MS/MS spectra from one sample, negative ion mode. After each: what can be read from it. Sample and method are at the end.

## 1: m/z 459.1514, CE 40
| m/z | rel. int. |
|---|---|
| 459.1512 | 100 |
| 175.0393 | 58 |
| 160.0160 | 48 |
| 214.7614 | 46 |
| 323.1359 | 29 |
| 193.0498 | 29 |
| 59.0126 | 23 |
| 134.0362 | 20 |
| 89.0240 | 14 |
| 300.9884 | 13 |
No annotation. Retention time: 317 s.

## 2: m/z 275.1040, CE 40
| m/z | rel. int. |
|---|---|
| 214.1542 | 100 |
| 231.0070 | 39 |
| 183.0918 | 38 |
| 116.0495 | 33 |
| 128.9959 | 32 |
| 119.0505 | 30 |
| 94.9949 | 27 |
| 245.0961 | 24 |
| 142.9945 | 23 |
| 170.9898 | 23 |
Not annotated. The spectrum may be mixed. Retention time: 320 s.

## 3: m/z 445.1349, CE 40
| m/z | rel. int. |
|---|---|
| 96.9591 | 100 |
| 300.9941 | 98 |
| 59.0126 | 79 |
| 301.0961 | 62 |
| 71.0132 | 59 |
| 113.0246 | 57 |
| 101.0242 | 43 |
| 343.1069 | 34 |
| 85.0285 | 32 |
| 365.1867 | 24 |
Not annotated. The spectrum may be mixed. Retention time: 320 s.

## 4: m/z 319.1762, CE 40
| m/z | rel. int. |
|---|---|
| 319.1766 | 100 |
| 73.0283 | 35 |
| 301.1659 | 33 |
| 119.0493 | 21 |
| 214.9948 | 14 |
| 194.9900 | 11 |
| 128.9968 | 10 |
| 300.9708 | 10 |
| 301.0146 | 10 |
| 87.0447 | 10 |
Unknown. The spectrum may be mixed. Retention time: 319 s.

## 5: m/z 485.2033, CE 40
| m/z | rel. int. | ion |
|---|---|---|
| 485.2011 | 100 | precursor |
| 59.0126 | 37 | C2H3O2- |
| 101.0232 | 15 | C4H5O3- |
| 89.0231 | 14 | C3H5O3- |
| 71.0127 | 13 | C3H3O2- |
| 113.0235 | 9 | C5H5O3- |
| 73.0283 | 6 | C3H5O2- |
| 161.0441 | 6 | C6H9O5- |
| 300.9849 | 6 |  |
| 119.0344 | 5 | C4H7O4- |
Ion C23H33O11-, likely [M-H]- of C23H34O11; structure open. (p = 0.75). Retention time: 320 s.

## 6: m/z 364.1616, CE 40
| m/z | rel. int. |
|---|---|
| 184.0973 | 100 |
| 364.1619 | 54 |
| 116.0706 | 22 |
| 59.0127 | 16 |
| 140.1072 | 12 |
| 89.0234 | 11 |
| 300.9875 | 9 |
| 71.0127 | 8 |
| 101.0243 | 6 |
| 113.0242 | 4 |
Precursor loses C6H12O6 to 184.0973. Retention time: 320 s.

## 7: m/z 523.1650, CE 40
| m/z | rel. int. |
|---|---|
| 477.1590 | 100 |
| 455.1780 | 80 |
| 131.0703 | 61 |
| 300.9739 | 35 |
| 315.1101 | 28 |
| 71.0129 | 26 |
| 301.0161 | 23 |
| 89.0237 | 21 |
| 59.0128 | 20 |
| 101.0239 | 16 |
Unassigned. Retention time: 318 s.

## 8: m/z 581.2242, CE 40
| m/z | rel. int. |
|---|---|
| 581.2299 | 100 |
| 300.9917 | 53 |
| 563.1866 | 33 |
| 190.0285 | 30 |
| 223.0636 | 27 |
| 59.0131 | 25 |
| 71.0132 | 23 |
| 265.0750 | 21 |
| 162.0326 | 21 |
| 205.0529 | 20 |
Unassigned. The spectrum may be mixed. Retention time: 321 s.

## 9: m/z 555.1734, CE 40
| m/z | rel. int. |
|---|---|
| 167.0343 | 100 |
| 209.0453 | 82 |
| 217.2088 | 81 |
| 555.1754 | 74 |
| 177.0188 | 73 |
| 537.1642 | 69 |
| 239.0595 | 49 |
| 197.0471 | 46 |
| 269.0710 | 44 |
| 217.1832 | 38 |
No annotation. Retention time: 319 s.

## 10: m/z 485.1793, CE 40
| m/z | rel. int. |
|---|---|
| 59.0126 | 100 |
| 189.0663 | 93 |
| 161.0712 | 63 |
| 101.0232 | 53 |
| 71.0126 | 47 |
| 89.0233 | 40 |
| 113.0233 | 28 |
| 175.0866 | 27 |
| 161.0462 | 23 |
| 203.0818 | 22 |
Precursor loses C12H20O10 to 161.0712. The spectrum may be mixed. Retention time: 321 s.

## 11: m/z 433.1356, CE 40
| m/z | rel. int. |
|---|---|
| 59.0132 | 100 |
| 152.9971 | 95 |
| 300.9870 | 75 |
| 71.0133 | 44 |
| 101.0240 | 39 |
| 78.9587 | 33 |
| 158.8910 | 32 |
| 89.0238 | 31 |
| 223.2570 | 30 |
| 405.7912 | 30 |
Best ion formula, uncertain: C18H25O12-. Retention time: 320 s.

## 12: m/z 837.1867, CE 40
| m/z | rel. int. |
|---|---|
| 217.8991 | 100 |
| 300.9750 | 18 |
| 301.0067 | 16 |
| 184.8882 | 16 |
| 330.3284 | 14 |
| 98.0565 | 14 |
Best ion formula, uncertain: C38H38NaO20-. Another ion of the same compound would help confirm this. Much of the strong signal is not assigned to this ion. Retention time: 321 s.

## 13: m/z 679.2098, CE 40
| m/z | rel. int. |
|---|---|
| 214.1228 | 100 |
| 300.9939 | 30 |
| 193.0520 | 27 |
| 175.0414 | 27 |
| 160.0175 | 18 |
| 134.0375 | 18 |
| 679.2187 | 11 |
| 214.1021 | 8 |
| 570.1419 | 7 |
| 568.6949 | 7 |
Best ion formula, uncertain: C28H39O19-. A better scan would help confirm this. Retention time: 317 s.

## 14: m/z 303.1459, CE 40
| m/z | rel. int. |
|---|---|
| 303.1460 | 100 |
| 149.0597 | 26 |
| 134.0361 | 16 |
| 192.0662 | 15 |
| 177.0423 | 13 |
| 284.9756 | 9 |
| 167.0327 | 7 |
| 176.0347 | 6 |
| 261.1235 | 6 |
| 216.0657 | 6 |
Not annotated. Retention time: 318 s.

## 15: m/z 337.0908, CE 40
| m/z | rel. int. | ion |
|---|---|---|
| 87.0440 | 100 | C4H7O2- |
| 269.1033 | 36 |  |
| 113.0233 | 24 | C5H5O3- |
| 249.0612 | 19 |  |
| 59.0126 | 18 | C2H3O2- |
| 75.0076 | 15 | C2H3O3- |
| 85.0283 | 15 | C4H5O2- |
| 71.0126 | 12 | C3H3O2- |
| 99.0076 | 9 | C4H3O3- |
| 142.9776 | 8 |  |
Ion C14H18NaO8-, likely [M-H+HCOONa]- of C13H18O6; structure open. Another ion of the same compound would help confirm this. (p = 0.90) The spectrum may be mixed. Retention time: 318 s.

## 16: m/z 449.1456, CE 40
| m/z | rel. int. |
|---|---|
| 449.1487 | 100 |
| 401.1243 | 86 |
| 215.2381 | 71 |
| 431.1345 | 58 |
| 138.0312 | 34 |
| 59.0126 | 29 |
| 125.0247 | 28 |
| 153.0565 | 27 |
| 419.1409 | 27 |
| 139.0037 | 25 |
Unassigned. Retention time: 317 s.

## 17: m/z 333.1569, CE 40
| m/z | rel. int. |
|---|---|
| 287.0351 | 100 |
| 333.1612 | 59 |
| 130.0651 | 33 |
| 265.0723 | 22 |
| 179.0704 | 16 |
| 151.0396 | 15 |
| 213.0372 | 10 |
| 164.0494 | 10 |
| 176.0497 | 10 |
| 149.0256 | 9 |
Unassigned. The spectrum may be mixed. Retention time: 318 s.

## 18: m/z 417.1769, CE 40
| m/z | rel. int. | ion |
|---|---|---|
| 167.0343 | 100 | C8H7O4- |
| 249.0615 | 61 |  |
| 123.0441 | 44 | C7H7O2- |
| 417.1796 | 40 |  |
| 113.0233 | 30 | C5H5O3- |
| 267.0717 | 26 |  |
| 59.0127 | 25 | C2H3O2- |
| 85.0283 | 21 | C4H5O2- |
| 71.0127 | 21 | C3H3O2- |
| 349.1142 | 19 |  |
Best ion formula, uncertain: C19H29O10-. Another ion of the same compound would help confirm this. (p = 0.78) The spectrum may be mixed. Retention time: 320 s.

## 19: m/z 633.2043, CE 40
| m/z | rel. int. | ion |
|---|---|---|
| 150.0313 | 100 | C8H6O3-• |
| 215.0338 | 100 |  |
| 165.0553 | 50 |  |
| 300.9819 | 23 |  |
| 266.8911 | 8 |  |
| 122.8530 | 7 |  |
| 97.9565 | 7 |  |
Best ion formula, uncertain: C25H36F3O15-. Another ion of the same compound would help confirm this. (p = 0.70). Retention time: 320 s.

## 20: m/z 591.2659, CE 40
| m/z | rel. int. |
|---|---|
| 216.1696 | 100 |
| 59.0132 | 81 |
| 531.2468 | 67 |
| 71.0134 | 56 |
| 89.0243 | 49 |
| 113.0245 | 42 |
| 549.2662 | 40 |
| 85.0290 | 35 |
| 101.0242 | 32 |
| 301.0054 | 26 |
Unassigned. Retention time: 319 s.

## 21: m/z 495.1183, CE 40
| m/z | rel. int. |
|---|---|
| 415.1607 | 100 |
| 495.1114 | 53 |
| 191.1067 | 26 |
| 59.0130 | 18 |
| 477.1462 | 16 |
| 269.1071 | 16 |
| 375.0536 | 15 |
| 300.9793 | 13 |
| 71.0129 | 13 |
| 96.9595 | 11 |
No annotation. Retention time: 318 s.

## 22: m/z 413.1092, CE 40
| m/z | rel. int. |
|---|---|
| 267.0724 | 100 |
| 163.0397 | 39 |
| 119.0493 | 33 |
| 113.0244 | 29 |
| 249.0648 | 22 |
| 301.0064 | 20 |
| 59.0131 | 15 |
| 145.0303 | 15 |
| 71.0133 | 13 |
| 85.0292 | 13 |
No annotation. Retention time: 320 s.

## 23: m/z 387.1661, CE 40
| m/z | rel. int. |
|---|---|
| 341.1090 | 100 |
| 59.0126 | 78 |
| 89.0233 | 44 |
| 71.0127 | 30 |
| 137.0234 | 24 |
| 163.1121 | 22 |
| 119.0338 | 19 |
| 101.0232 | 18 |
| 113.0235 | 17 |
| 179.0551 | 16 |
Ranked ion formulas (unconfirmed): C12H28N4O8P-, score 0.09. The spectrum may be mixed. Retention time: 319 s.

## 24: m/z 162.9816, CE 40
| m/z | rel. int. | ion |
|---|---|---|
| 118.9914 | 100 | C2F5- loss of CO2 |
| 142.9921 | 43 |  |
| 92.9946 | 40 | C3F3- loss of F2O2 |
| 119.0491 | 22 |  |
| 114.9990 | 11 |  |
| 94.9928 | 8 |  |
| 95.0102 | 4 |  |
| 135.0441 | 3 |  |
| 143.0129 | 3 |  |
| 119.0117 | 3 |  |
Best ion formula, uncertain: C3F5O2-. This spectrum alone may not be enough to confirm it. (p = 0.60) The spectrum may be mixed. Retention time: 317 s.
Possible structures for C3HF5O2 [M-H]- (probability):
  43% PFPrA, O=C(O)C(F)(F)C(F)(F)F
  57% other

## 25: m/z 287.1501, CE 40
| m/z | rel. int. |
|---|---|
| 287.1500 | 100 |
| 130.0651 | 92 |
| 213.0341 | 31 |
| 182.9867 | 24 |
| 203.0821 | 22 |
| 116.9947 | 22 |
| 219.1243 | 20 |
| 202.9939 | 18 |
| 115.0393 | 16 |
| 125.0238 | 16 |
No confident match or formula. The spectrum may be mixed. Retention time: 316 s.

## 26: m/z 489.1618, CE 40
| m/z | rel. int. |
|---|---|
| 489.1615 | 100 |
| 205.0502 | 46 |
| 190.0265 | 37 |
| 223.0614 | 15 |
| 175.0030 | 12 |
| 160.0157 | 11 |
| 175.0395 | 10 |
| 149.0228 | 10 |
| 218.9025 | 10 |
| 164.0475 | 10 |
Unassigned. Retention time: 318 s.

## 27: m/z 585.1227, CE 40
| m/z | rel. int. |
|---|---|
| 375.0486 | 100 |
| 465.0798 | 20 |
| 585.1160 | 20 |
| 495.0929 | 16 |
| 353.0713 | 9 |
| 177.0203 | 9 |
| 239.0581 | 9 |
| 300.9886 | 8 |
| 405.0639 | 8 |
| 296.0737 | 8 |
The ion is C26H26NaO14-. Another ion of the same compound would help confirm this. Retention time: 319 s.

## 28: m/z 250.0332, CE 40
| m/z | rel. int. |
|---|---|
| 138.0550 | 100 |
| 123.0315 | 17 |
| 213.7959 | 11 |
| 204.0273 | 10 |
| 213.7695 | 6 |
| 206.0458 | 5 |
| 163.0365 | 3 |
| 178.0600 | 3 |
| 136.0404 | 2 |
Precursor loses CH2O2 to 204.0273. Retention time: 318 s.

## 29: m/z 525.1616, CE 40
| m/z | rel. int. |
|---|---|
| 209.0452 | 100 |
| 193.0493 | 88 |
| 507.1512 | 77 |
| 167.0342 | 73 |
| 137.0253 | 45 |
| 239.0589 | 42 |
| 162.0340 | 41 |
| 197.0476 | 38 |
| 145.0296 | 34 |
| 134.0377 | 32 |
Unknown. Retention time: 317 s.

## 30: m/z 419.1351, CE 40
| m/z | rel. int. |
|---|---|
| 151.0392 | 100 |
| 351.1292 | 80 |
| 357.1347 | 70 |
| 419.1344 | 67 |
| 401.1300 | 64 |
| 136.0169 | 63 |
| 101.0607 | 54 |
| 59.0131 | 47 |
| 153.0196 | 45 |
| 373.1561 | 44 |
No annotation. The spectrum may be mixed. Retention time: 321 s.

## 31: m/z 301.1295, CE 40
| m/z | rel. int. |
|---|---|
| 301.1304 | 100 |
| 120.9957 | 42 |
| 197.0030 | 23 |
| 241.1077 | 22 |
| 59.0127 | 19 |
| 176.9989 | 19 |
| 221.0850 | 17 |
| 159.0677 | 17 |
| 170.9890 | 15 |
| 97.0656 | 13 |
Precursor loses C2H4O2 to 241.1077. The spectrum may be mixed. Retention time: 316 s.

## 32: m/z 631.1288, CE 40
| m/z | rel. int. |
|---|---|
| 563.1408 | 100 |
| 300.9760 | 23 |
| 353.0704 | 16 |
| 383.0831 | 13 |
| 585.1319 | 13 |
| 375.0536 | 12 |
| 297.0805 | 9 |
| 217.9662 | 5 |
The ion is C27H28NaO16-. Another ion of the same compound would help confirm this. Retention time: 318 s.

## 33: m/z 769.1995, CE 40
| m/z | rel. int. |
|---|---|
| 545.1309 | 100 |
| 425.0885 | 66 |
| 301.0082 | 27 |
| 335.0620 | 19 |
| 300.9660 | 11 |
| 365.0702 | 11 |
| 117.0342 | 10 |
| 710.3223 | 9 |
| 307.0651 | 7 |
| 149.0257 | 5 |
Best ion formula, uncertain: C37H37O18-. A better scan would help confirm this. Retention time: 321 s.

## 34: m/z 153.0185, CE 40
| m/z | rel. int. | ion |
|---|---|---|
| 153.0184 | 100 | precursor |
| 109.0284 | 44 | C6H5O2- loss of CO2 |
| 109.9998 | 32 |  |
| 137.9949 | 24 |  |
| 135.0078 | 14 |  |
| 125.0234 | 13 | C6H5O3- loss of CO |
| 104.9946 | 12 |  |
| 132.9897 | 12 |  |
| 82.0049 | 5 | C4H2O2-• |
| 65.0385 | 4 | C5H5- loss of C2O4 |
Ion C7H5O4-, likely [M-H]- of C7H6O4; structure open. (p = 0.89). Retention time: 321 s.
Possible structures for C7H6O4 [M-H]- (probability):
  9% neopatulin, O=C1C=C2COC(O)C=C2O1
  6% 2-methoxy-7,8-dioxabicyclo[4.2.0]octa-1(6),2,4-trien-3-ol, COc1c(O)ccc2ooc12
  4% 3,4,5-trihydroxycyclohepta-2,4,6-trien-1-one, O=c1ccc(O)c(O)c(O)c1
  81% other

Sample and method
Organism: Triticum aestivum
Instrument: Thermo Q Exactive HF-X Orbitrap
Preparation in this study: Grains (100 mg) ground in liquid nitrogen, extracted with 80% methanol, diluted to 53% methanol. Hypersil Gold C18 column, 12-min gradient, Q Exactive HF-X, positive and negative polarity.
Strain: Zhengmai 7698
Material: grain
Extract: 80% methanol
Method: negative polarity, C18
Sample metadata: chromatography: Reversed phase; Thermo Hypersil GOLD C18 (100 x 2.1mm, 1.9um)
Study: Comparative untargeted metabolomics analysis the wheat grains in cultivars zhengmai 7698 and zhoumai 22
